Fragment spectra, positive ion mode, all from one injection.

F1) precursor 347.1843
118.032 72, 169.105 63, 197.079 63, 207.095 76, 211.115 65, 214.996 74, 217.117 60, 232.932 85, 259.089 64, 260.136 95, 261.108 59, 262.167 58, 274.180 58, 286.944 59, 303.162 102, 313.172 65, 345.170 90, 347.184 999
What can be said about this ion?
Best ion formula, uncertain: C20H27O5+. This scan alone may not settle the call. tR 3.6 min.

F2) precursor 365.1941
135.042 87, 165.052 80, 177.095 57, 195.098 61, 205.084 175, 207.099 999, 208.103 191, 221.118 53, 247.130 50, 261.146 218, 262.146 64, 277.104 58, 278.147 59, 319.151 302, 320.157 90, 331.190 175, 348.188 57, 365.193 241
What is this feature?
Ion C18H30NaO6+, likely [M+Na]+ of C18H30O6; structure open. This scan alone may not settle the call. tR 3.6 min.
Annotated peaks: 319.151 C16H24NaO5+ (C2H6O lost); 277.104 C13H18NaO5+ (C5H12O lost); 247.130 C13H20NaO3+; 221.118 C13H17O3+; 205.084 C10H14NaO3+; 195.098 C9H16NaO3+; 165.052 C7H10NaO3+; 135.042 C6H8NaO2+

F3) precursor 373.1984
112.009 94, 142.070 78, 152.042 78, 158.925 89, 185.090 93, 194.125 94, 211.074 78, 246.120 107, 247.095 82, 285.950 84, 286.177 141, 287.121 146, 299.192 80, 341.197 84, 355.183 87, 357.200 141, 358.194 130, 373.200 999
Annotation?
Best ion formula, uncertain: C20H30NaO5+. This scan alone may not settle the call. tR 4.3 min.

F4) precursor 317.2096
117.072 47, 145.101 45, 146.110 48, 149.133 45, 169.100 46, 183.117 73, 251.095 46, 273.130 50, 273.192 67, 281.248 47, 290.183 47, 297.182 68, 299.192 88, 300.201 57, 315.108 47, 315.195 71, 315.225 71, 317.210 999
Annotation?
Best ion formula, uncertain: C20H29O3+. This scan alone may not settle the call. tR 4.9 min.

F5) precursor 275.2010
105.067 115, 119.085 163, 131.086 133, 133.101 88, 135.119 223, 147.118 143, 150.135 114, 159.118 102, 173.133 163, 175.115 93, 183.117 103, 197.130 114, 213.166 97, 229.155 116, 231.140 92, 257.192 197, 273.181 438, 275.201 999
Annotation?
Best ion formula, uncertain: C18H27O2+. tR 5.2 min.
Chance of each structure for C18H26O2 [M+H]+: Nandrolone, CC12CCC3C4CCC(=O)C=C4CCC3C1CCC2O: 10%; other: 90%
Annotated peaks: 275.201 C18H27O2+ precursor; 257.192 C18H25O+ (H2O lost); 231.140 C15H19O2+ (C3H8 lost); 213.166 C16H21+ (C2H6O2 lost); 197.130 C15H17+ (C3H10O2 lost); 173.133 C13H17+; 159.118 C12H15+; 147.118 C11H15+; 135.119 C10H15+; 133.101 C10H13+; 131.086 C10H11+; 119.085 C9H11+

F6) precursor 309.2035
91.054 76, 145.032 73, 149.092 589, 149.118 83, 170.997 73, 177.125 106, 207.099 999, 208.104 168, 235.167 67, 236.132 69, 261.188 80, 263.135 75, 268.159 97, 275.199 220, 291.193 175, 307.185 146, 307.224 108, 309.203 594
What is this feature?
Ion C16H30NaO4+, likely [M+Na]+ of C16H30O4; structure open. This scan alone may not settle the call. tR 5.6 min.
Annotated peaks: 309.203 C16H30NaO4+ precursor; 291.193 C16H28NaO3+ (H2O lost); 207.099 C10H16NaO3+; 177.125 C10H18NaO+; 149.118 C7H17O3+; 149.092 C8H14NaO+; 91.054 C7H7+

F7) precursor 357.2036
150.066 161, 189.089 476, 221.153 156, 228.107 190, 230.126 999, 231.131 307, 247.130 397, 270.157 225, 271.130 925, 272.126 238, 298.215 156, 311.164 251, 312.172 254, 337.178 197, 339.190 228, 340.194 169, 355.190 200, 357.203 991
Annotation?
Best ion formula, uncertain: C20H30NaO4+. This scan alone may not settle the call. tR 5.7 min.
Annotated peaks: 357.203 C20H30NaO4+ precursor; 339.190 C20H28NaO3+ (H2O lost); 311.164 C18H24NaO3+ (C2H6O lost); 247.130 C13H20NaO3+

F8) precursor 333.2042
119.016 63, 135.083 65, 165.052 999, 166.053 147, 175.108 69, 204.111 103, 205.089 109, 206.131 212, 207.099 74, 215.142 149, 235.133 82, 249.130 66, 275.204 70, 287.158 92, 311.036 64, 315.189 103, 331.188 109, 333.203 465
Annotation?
Ion C18H30NaO4+, likely [M+Na]+ of C18H30O4; structure open. This scan alone may not settle the call. tR 5.9 min.
Annotated peaks: 333.203 C18H30NaO4+ precursor; 287.158 C16H24NaO3+ (C2H6O lost); 175.108 C10H16NaO+; 165.052 C7H10NaO3+

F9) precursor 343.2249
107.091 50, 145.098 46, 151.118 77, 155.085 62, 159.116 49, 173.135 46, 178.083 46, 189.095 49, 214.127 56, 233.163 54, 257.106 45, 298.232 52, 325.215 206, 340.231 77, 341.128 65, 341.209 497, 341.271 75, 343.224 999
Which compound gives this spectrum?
Best ion formula, uncertain: C20H32NaO3+. This ion alone may not settle the call. tR 6.3 min.

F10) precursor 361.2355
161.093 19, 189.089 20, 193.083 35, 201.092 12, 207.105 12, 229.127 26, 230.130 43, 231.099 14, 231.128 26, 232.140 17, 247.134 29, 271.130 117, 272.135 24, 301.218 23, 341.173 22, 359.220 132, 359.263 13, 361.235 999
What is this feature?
Best ion formula, uncertain: C22H33O4+. This scan alone may not settle the call. tR 6.3 min.

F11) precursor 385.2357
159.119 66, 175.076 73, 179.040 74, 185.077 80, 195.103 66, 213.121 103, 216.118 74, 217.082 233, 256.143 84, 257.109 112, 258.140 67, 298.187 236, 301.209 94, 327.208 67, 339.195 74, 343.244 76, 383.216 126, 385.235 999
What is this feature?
Best ion formula, uncertain: C24H33O4+. This scan alone may not settle the call. tR 6.4 min.

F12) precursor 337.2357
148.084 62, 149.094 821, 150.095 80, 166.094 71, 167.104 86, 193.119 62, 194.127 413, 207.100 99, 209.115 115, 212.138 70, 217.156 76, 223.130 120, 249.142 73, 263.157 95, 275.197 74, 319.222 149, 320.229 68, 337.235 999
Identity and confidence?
Tentatively the lipid FA 18:1;O2 (C18H34O4, [M+Na]+). tR 6.5 min.
Annotated peaks: 337.235 C18H34NaO4+ precursor; 319.222 C18H32NaO3+ (H2O lost); 275.197 C16H28NaO2+ (C2H6O2 lost); 223.130 C11H20NaO3+; 209.115 C10H18NaO3+; 207.100 C10H16NaO3+; 193.119 C10H18NaO2+; 167.104 C8H16NaO2+; 149.094 C8H14NaO+

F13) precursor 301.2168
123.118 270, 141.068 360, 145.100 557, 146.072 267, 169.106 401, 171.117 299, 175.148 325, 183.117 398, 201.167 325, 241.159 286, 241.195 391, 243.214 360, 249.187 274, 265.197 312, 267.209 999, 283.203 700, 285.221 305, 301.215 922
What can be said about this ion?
The ion is C20H29O2+. tR 6.6 min.
Annotated peaks: 301.215 C20H29O2+ precursor; 283.203 C20H27O+ (H2O lost); 265.197 C20H25+ (2 H2O lost); 249.187 C16H25O2+ (C4H4 lost); 241.195 C18H25+ (C2H4O2 lost); 241.159 C17H21O+ (C3H8O lost); 183.117 C14H15+; 175.148 C13H19+; 171.117 C13H15+; 145.100 C11H13+; 141.068 C11H9+; 123.118 C9H15+

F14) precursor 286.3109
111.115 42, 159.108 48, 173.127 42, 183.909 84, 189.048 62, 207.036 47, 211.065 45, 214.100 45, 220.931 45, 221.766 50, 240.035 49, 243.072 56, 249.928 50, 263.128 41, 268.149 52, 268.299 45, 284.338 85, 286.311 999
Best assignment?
Best ion formula, uncertain: C18H40NO+. This scan alone may not settle the call. tR 6.8 min.

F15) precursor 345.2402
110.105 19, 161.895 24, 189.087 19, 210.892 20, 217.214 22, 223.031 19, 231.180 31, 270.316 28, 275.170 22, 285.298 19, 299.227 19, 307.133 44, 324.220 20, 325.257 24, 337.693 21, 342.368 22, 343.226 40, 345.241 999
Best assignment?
Best ion formula, uncertain: C22H33O3+. This scan alone may not settle the call. tR 7.3 min.

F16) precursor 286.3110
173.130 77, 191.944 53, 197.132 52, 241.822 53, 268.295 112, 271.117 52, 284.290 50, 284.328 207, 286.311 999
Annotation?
Best ion formula, uncertain: C18H40NO+. This scan alone may not settle the call. tR 7.3 min.

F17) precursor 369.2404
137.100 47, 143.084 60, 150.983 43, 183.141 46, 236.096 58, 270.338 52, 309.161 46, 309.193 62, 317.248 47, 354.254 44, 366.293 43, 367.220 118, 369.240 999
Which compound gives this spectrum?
Best ion formula, uncertain: C22H34NaO3+. This scan alone may not settle the call. tR 7.4 min.

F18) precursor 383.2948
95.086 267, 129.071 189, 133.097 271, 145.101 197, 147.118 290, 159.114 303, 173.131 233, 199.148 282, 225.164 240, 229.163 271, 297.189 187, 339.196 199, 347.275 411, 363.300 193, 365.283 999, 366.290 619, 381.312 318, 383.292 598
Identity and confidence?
Best ion formula, uncertain: C26H39O2+. tR 7.4 min.
Annotated peaks: 383.292 C26H39O2+ precursor; 365.283 C26H37O+ (H2O lost); 347.275 C26H35+ (2 H2O lost); 225.164 C17H21+; 199.148 C15H19+; 173.131 C13H17+; 147.118 C11H15+; 145.101 C11H13+; 129.071 C10H9+; 95.086 C7H11+

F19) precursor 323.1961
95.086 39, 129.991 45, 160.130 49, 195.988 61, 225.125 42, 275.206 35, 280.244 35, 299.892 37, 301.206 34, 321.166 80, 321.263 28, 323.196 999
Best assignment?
Best ion formula, uncertain: C20H28NaO2+. This ion alone may not settle the call. tR 7.7 min.

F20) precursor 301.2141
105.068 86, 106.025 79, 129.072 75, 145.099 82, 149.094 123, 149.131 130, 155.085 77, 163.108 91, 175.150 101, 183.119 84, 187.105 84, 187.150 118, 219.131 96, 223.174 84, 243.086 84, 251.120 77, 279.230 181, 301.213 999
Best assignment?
Best ion formula, uncertain: C18H30NaO2+. This ion alone may not settle the call. tR 7.7 min.
Annotated peaks: 301.213 C18H30NaO2+ precursor; 187.150 C14H19+; 175.150 C13H19+; 163.108 C9H16NaO+

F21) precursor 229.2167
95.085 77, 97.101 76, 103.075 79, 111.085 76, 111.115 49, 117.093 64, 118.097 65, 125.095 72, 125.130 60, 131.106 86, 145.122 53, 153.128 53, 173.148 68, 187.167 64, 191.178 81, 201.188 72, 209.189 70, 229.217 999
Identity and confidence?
The ion is C14H29O2+. tR 7.7 min.

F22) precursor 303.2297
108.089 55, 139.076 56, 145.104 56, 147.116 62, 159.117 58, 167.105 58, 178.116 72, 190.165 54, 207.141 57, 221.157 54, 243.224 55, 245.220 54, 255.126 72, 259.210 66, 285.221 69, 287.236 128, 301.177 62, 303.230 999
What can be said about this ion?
Best ion formula, uncertain: C20H31O2+. tR 8.3 min.

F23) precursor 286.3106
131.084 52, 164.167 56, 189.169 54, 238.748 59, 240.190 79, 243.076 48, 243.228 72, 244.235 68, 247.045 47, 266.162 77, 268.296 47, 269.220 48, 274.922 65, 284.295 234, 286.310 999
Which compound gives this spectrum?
Best ion formula, uncertain: C18H40NO+. tR 8.4 min.

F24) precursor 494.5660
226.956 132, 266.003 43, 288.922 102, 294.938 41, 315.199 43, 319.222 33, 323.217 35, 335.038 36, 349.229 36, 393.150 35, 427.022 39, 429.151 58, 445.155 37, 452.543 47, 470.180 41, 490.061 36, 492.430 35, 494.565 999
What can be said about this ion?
Best ion formula, uncertain: C34H72N+. May be an in-source fragment. tR 8.5 min.

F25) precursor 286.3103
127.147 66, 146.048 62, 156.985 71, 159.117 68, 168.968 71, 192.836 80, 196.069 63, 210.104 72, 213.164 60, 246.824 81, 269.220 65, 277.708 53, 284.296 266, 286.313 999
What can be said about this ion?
The ion is C18H40NO+. This scan alone may not settle the call. tR 8.9 min.

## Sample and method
Organism: Cyanobacteria
Acquired on: maXis
Preparation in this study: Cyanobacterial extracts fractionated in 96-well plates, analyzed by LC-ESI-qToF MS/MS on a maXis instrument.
This injection: method: LC-ESI-qToF MS/MS, maXis
Study: Cyanobacteria
